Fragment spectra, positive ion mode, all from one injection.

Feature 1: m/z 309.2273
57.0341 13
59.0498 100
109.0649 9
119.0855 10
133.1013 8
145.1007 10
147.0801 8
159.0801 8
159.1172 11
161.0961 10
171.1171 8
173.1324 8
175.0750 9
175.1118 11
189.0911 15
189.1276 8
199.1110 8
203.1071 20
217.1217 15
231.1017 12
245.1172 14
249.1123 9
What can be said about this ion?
Tentative composition C15H33O6+. Estimated probability 0.68. Retention time: 4.7 min.
Chance of each structure for C15H32O6 [M+H]+: PPG (5), CC(O)COC(C)COC(C)COC(C)COC(C)CO (0.31); 1,2,3-Tris((1-ethoxy)ethoxy)propane, CCOC(C)OCC(COC(C)OCC)OC(C)OCC (0.07); CC(O)COC(C)COCC(C)OCC(C)OCC(C)O (0.04); not listed (0.58)
Peak assignments: 57.0341: C3H5O+; 59.0498: C3H7O+; 109.0649: C7H9O+; 119.0855: C9H11+; 133.1013: C10H13+; 147.0801: C10H11O+; 159.1172: C12H15+; 161.0961: C11H13O+

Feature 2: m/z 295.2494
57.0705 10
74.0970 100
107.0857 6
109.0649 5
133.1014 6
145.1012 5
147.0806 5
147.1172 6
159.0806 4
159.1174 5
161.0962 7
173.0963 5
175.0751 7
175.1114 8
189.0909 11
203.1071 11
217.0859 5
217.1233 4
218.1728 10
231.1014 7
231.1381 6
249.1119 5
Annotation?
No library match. Candidate ion formulas, none certain: C16H31N4O+, score 0.18. By mass alone: 74.0970 C4H12N+, 57.0705 C4H9+. Retention time: 4.7 min.

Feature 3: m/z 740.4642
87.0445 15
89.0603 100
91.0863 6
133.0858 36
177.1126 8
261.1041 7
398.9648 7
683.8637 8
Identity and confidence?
[M+NH4]+ of C32H66O17, probably HO-PEG16-OH, OCCOCCOCCOCCOCCOCCOCCOCCOCCOCCOCCOCCOCCOCCOCCOCCO. Class: Organooxygen compounds. Estimated probability 0.82. Retention time: 4.3 min.
Chance of each structure for C32H66O17 [M+NH4]+: HO-PEG16-OH, OCCOCCOCCOCCOCCOCCOCCOCCOCCOCCOCCOCCOCCOCCOCCOCCO (0.82); not listed (0.18)
Peak assignments: 87.0445: C4H7O2+; 89.0603: C4H9O2+; 133.0858: C6H13O3+; 177.1126: C8H17O4+

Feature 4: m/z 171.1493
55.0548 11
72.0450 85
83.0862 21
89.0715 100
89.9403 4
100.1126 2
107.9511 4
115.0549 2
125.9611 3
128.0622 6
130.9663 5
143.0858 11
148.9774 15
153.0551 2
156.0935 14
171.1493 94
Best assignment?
[M+H]+ of C9H18N2O; best candidate, uncertain: 3-Cyclohexyl-1,1-dimethylurea, CN(C)C(=O)NC1CCCCC1. Estimated probability 0.55. Retention time: 4.4 min.
Chance of each structure for C9H18N2O [M+H]+: 3-Cyclohexyl-1,1-dimethylurea, CN(C)C(=O)NC1CCCCC1 (0.55); not listed (0.45)
Peak assignments: 55.0548: C4H7+; 72.0450: C3H6NO+; 83.0862: C6H11+; 89.0715: C3H9N2O+; 171.1493: C9H19N2O+ precursor

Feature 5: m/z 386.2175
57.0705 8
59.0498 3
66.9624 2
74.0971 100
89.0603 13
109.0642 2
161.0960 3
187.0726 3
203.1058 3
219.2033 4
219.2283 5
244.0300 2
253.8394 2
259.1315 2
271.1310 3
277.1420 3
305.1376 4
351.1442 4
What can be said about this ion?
Tentative composition C19H32NO7+. This ion alone may not settle the call. Estimated probability 0.72. Retention time: 4.0 min.
Peak assignments: 57.0705: C4H9+; 74.0971: C4H12N+; 89.0603: C4H9O2+

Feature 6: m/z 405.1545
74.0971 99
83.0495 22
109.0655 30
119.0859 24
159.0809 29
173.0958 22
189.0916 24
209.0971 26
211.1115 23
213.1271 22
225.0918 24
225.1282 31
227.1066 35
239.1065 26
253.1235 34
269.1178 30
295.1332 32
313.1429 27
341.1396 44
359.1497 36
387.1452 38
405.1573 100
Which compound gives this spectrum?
C21H25O8+; most likely C21H24O8 as [M+H]+. No structure assigned. Estimated probability 0.78. Retention time: 4.5 min.
Peak assignments: 83.0495: C5H7O+; 109.0655: C7H9O+; 119.0859: C9H11+; 159.0809: C11H11O+; 173.0958: C12H13O+; 189.0916: C12H13O2+; 209.0971: C15H13O+; 225.0918: C15H13O2+; 225.1282: C16H17O+; 227.1066: C15H15O2+; 253.1235: C17H17O2+; 269.1178: C17H17O3+; 295.1332: C19H19O3+; 341.1396: C20H21O5+; 359.1497: C20H23O6+; 387.1452: C21H23O7+; 405.1573: C21H25O8+ precursor

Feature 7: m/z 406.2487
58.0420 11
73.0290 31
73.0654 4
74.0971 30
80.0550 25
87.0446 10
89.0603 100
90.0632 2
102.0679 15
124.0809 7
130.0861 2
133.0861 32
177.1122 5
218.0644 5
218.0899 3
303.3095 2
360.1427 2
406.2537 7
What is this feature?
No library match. No confident formula. By mass alone: 133.0861 C6H13O3+, 89.0603 C4H9O2+, 87.0446 C4H7O2+, 74.0971 C4H12N+, 73.0290 C3H5O2+. Often a marker: 133.0861 (polyethylene glycol unit), 89.0603 (polyethylene glycol unit); isomers are possible. Retention time: 4.5 min.

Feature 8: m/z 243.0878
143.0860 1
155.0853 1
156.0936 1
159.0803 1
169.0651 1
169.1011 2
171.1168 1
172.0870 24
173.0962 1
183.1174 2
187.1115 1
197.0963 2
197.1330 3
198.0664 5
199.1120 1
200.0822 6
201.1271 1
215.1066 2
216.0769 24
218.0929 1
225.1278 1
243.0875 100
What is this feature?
[M+H]+ of C12H10N4O2; best candidate, uncertain: lumichrome, Cc1cc2nc3[nH]c(=O)[nH]c(=O)c3nc2cc1C. Class: Pteridines and derivatives. Estimated probability 0.67. Retention time: 4.6 min.
Chance of each structure for C12H10N4O2 [M+H]+: lumichrome, Cc1cc2nc3[nH]c(=O)[nH]c(=O)c3nc2cc1C (0.67); 8,9-dimethyl-1H-pyrimido[5,4-c]cinnoline-2,4-dione, Cc1cc2nnc3c(=O)[nH]c(=O)[nH]c3c2cc1C (0.07); not listed (0.26)
Peak assignments: 172.0870: C10H10N3+; 198.0664: C11H8N3O+; 200.0822: C11H10N3O+; 216.0769: C11H10N3O2+; 243.0875: C12H11N4O2+ precursor

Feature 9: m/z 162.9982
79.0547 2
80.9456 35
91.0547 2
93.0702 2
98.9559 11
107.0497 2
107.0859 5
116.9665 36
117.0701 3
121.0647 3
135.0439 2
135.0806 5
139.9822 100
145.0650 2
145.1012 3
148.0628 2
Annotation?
Likely inorganic or metal-containing ion. This scan alone may not settle the call. Estimated probability 0.78. Retention time: 4.8 min.

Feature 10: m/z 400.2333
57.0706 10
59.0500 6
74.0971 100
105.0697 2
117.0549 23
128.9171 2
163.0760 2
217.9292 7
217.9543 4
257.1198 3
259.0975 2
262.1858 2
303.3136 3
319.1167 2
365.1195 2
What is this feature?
Tentative composition C20H34NO7+. Estimated probability 0.51. Retention time: 4.3 min.
Peak assignments: 57.0706: C4H9+; 59.0500: C3H7O+; 117.0549: C5H9O3+

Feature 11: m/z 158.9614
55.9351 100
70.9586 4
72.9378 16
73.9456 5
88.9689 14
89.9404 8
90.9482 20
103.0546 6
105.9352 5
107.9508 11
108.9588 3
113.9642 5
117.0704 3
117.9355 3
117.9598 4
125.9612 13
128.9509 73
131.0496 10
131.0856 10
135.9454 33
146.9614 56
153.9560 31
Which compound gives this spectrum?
Likely inorganic or metal-containing ion. Estimated probability 0.80. Retention time: 4.5 min.

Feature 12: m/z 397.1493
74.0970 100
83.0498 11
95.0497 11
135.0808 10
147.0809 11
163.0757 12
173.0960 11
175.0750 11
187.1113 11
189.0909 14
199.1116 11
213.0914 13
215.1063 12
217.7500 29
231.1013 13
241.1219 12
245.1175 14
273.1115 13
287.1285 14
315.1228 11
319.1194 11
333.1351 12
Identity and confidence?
C19H25O9+; most likely C19H24O9 as [M+H]+. No structure assigned. Retention time: 4.4 min.

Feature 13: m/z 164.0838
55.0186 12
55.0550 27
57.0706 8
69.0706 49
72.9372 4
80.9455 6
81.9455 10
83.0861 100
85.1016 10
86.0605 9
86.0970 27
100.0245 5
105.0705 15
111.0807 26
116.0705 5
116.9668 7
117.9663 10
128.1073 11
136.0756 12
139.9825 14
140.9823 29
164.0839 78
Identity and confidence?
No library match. No confident formula. Mass differences fit HCl to 128.1073. By mass alone: 128.1073 C7H14NO+, 111.0807 C7H11O+, 105.0705 C8H9+, 86.0970 C5H12N+, 86.0605 C4H8NO+, 85.1016 C6H13+, 83.0861 C6H11+, 69.0706 C5H9+. Often a marker: 86.0970 (leucine or isoleucine immonium); isomers are possible. Retention time: 4.7 min.

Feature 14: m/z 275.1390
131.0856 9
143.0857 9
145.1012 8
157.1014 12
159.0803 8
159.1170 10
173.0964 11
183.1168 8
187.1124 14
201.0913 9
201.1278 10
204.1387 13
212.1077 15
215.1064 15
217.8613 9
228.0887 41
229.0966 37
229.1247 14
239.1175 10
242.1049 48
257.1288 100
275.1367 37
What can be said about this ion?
C15H19N2O3+; most likely C15H18N2O3 as [M+H]+. No structure assigned. Estimated probability 0.87. Retention time: 4.1 min.
Peak assignments: 131.0856: C10H11+; 143.0857: C11H11+; 145.1012: C11H13+; 157.1014: C12H13+; 159.0803: C11H11O+; 159.1170: C12H15+; 173.0964: C12H13O+; 183.1168: C14H15+; 187.1124: C13H15O+; 201.0913: C13H13O2+; 201.1278: C14H17O+; 204.1387: C13H18NO+; 212.1077: C14H14NO+; 242.1049: C14H14N2O2+•; 257.1288: C15H17N2O2+; 275.1367: C15H19N2O3+ precursor

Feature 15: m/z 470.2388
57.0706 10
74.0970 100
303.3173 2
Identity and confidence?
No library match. Candidate ion formulas, none certain: C23H36NO9+, score 0.59. By mass alone: 74.0970 C4H12N+. Retention time: 4.5 min.

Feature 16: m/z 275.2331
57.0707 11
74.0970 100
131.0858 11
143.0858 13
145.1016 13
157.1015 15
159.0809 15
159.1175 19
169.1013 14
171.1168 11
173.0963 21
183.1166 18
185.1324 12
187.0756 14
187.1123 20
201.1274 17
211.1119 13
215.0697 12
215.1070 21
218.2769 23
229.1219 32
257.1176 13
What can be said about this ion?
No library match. No confident formula. By mass alone: 74.0970 C4H12N+. Retention time: 4.8 min.

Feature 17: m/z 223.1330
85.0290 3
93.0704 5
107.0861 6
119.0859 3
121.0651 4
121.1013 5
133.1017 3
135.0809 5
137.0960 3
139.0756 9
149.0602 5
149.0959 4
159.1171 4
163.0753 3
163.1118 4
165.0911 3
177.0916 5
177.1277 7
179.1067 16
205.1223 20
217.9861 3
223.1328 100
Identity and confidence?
C13H19O3+; most likely C13H18O3 as [M+H]+. No structure assigned. Estimated probability 0.74. Retention time: 4.4 min.
Peak assignments: 85.0290: C4H5O2+; 93.0704: C7H9+; 107.0861: C8H11+; 119.0859: C9H11+; 121.0651: C8H9O+; 121.1013: C9H13+; 133.1017: C10H13+; 135.0809: C9H11O+; 137.0960: C9H13O+; 139.0756: C8H11O2+; 149.0602: C9H9O2+; 149.0959: C10H13O+; 159.1171: C12H15+; 163.0753: C10H11O2+; 163.1118: C11H15O+; 165.0911: C10H13O2+; 177.0916: C11H13O2+; 177.1277: C12H17O+; 179.1067: C11H15O2+; 205.1223: C13H17O2+; 223.1328: C13H19O3+ precursor

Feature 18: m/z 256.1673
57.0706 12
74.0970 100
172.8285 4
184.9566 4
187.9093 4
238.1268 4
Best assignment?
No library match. Candidate ion formulas, none certain: C10H27NO4P+, score 0.27. By mass alone: 74.0970 C4H12N+. Retention time: 4.5 min.

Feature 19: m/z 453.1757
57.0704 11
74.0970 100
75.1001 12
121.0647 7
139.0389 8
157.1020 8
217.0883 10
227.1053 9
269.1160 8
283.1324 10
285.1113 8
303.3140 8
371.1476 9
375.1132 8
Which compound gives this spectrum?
Tentative composition C22H29O10+. This scan alone may not settle the call. Much of the strong signal is not assigned to this ion. Retention time: 4.6 min.

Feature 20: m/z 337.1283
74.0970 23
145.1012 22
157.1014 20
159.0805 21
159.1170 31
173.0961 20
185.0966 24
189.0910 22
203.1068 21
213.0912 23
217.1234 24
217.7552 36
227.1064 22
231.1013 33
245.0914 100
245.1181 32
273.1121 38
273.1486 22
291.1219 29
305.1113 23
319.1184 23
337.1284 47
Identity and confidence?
C17H21O7+; most likely C17H20O7 as [M+H]+. No structure assigned. Estimated probability 0.83. Retention time: 4.3 min.
Peak assignments: 145.1012: C11H13+; 157.1014: C12H13+; 159.0805: C11H11O+; 159.1170: C12H15+; 173.0961: C12H13O+; 185.0966: C13H13O+; 189.0910: C12H13O2+; 203.1068: C13H15O2+; 213.0912: C14H13O2+; 217.1234: C14H17O2+; 245.1181: C15H17O3+; 319.1184: C17H19O6+; 337.1284: C17H21O7+ precursor

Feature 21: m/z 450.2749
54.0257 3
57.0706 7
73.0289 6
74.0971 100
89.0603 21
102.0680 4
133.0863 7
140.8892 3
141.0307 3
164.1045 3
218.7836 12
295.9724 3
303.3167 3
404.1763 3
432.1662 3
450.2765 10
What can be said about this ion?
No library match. Candidate ion formulas, none certain: C27H36N3O3+, score 0.55. Top candidate: [M+H]+ of C27H35N3O3. If C27H36N3O3+: assigned ions: 74.0971 C4H12N+, 73.0289 C3H5O2+, 57.0706 C4H9+. Retention time: 4.8 min.

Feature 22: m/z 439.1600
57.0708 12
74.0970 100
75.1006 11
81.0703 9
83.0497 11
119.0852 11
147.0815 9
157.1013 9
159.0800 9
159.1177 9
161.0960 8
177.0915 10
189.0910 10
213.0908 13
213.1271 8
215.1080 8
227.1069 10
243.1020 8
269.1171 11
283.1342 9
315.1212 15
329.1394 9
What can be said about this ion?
Tentative composition C21H27O10+. This scan alone may not settle the call. Retention time: 4.3 min.

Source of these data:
Source given for the study: environmental samples
Instrument: Q Exactive HF
Study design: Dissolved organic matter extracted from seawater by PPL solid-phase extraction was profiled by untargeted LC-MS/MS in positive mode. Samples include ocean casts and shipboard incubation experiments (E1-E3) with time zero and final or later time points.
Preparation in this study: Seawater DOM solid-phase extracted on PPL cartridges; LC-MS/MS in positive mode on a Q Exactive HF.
Material: seawater dissolved organic matter
Setting: ocean cast 43
Method: LC-MS/MS positive mode, Q Exactive HF
Extract: PPL solid-phase extraction
Title: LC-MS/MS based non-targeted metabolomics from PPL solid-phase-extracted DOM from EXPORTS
